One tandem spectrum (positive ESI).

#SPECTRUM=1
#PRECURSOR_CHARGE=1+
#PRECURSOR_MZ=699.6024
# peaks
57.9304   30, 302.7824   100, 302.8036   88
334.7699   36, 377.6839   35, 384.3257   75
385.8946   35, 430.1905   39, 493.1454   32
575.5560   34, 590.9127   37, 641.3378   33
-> Reads as inorganic or metal-containing ion. Retention 13.4 min. Collision energy 30.

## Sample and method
Mass spectrometer: Thermo Q Exactive HF-X Orbitrap
Preparation in this study: Cells treated 24 h, MTBE/methanol lipid extraction with SPLASH LIPIDOMIX internal standard; reversed phase C30 LC, Q Exactive HF-X, polarity switching, MS 200-1400 m/z.
Method: data-dependent MS2, positive mode
Run type: pooled QC
Sample metadata: chromatography: Reversed phase; Thermo Accucore C30 (150 x 2.1mm,2.6um); material: Hep3B Cells
Title: Hep3B PNPLA3 wild type and PNPLA3(I148M) lipidomics
